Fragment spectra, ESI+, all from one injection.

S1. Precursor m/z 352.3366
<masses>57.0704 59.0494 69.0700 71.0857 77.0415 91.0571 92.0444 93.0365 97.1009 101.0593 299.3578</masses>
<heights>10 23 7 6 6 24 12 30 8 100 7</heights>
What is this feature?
Small ions: 101.0593 C5H9O2+, 97.1009 C7H13+, 71.0857 C5H11+, 69.0700 C5H9+, 59.0494 C3H7O+. It comes off at 1.3 min.

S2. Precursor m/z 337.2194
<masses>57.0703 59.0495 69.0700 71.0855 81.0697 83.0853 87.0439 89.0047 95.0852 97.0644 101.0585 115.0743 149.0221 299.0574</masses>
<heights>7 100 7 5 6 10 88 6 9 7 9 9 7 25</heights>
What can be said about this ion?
Likely formula C16H32O7 ([M+H]+, ion C16H33O7+). (p = 0.83). It comes off at 1.4 min.
Fragment ions: 57.0703: C4H9+; 59.0495: C3H7O+; 69.0700: C5H9+; 71.0855: C5H11+; 81.0697: C6H9+; 83.0853: C6H11+; 87.0439: C4H7O2+; 95.0852: C7H11+; 97.0644: C6H9O+; 101.0585: C5H9O2+; 115.0743: C6H11O2+

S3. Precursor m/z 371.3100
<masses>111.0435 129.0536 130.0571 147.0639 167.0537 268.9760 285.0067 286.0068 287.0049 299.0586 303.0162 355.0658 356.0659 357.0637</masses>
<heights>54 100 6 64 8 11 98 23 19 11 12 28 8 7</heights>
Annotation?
Reads as siloxane background ion. (p = 0.95). It comes off at 1.2 min.

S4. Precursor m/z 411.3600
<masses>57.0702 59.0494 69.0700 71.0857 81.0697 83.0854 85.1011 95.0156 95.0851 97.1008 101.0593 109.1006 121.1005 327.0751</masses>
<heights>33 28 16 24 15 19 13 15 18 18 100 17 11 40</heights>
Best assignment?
Small ions: 121.1005 C9H13+, 109.1006 C8H13+, 101.0593 C5H9O2+, 97.1008 C7H13+, 95.0851 C7H11+, 85.1011 C6H13+, 83.0854 C6H11+, 81.0697 C6H9+, 71.0857 C5H11+, 69.0700 C5H9+, 59.0494 C3H7O+, 57.0702 C4H9+. It comes off at 1.1 min.

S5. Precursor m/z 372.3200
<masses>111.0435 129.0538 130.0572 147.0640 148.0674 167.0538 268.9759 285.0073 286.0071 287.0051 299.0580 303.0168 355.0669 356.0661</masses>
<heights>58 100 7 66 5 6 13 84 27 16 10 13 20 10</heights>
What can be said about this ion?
Small ions: 129.0538 C6H9O3+, 111.0435 C6H7O2+. It comes off at 1.1 min.

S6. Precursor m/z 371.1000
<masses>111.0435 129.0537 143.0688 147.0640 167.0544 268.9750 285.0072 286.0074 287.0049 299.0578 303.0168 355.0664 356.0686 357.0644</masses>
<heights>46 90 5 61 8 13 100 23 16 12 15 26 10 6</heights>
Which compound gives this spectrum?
Likely magnesium adduct ion: MgC11H23O12+. (p = 0.54). It comes off at 1.2 min.

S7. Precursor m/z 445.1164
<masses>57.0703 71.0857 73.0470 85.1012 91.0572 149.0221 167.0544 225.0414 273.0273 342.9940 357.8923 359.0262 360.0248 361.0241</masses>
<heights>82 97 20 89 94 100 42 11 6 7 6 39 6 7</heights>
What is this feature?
Small ions: 85.1012 C6H13+, 71.0857 C5H11+. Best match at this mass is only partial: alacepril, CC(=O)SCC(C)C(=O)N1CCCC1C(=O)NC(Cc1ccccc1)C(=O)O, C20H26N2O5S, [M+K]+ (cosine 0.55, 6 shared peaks). It comes off at 1.4 min.

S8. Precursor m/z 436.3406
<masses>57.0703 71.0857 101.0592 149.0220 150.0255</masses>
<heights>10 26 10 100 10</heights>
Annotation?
Likely formula C26H42O4 ([M+NH4]+, ion C26H46NO4+). Class: Benzene and substituted derivatives. (p = 0.89). It comes off at 1.5 min.
Fragment ions: 57.0703: C4H9+; 71.0857: C5H11+; 101.0592: C5H9O2+; 149.0220: C8H5O3+
Candidates for C26H42O4 [M+NH4]+, with the chance of each: Dinonyl phthalate, CCCCCCCCCOC(=O)c1ccccc1C(=O)OCCCCCCCCC (0.11); Octyl decyl phthalate, CCCCCCCCCCOC(=O)c1ccccc1C(=O)OCCCCCCCC (0.05); 1-O-heptyl 2-O-undecyl benzene-1,2-dicarboxylate, CCCCCCCCCCCOC(=O)c1ccccc1C(=O)OCCCCCCC (0.04); bis(2-ethylheptyl) benzene-1,2-dicarboxylate, CCCCCC(CC)COC(=O)c1ccccc1C(=O)OCC(CC)CCCCC (0.03); not listed (0.77)

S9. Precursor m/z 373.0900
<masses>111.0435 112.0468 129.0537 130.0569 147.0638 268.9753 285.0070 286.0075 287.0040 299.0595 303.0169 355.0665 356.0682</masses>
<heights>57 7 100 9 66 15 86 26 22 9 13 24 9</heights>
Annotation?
Reads as siloxane background ion. (p = 0.95). It comes off at 1.1 min.

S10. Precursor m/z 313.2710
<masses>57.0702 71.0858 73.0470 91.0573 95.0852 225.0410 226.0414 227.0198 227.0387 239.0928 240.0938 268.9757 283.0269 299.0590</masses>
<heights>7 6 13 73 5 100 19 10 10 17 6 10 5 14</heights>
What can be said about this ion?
Ion formula C19H37O3+; adduct and structure open. Much of the strong signal is not assigned to this ion. It comes off at 1.3 min.

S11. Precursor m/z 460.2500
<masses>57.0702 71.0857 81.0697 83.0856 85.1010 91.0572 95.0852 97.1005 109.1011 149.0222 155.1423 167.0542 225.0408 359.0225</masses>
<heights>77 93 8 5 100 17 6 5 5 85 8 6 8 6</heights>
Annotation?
Reads as siloxane background ion. This scan alone may not settle the call. (p = 0.93). It comes off at 1.2 min.

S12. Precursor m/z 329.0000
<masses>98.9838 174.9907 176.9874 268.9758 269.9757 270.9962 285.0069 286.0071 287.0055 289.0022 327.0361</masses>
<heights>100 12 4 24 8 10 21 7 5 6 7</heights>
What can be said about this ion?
[M+K]+ of C10H14N2O4S2; a weak lead is sultiame, NS(=O)(=O)c1ccc(N2CCCCS2(=O)=O)cc1 or something close to it. (p = 0.58). It comes off at 1.5 min.
Fragment ions: 98.9838: C2H4KO2+; 176.9874: C6H6KN2S+; 270.9962: C8H12KN2O2S2+ (loss of C2H2O2)
Candidates for C10H14N2O4S2 [M+K]+, with the chance of each: sultiame, NS(=O)(=O)c1ccc(N2CCCCS2(=O)=O)cc1 (0.41); not listed (0.59)

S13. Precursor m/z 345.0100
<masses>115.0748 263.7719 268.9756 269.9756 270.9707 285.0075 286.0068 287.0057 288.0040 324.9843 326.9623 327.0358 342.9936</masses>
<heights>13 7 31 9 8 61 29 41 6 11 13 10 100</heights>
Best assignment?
Small ions: 115.0748 C6H11O2+. Formula candidates: C9H13O12S+ 0.10. It comes off at 1.5 min.

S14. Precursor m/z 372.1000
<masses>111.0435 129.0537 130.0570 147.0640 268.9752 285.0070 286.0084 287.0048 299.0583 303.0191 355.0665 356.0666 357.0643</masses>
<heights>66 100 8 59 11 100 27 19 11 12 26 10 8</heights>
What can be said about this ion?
Reads as siloxane background ion. (p = 0.95). It comes off at 1.3 min.

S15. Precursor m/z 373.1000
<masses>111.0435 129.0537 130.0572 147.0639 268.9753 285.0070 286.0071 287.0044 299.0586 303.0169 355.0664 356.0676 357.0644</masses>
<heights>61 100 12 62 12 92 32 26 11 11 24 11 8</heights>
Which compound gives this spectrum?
Likely magnesium adduct ion: MgC18H18N2O4Na+. (p = 0.52). It comes off at 1.3 min.

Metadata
Sample origin: Theonella swinhoei
Acquired on: Q Exactive
Strain: yellow chemotype
Dataset: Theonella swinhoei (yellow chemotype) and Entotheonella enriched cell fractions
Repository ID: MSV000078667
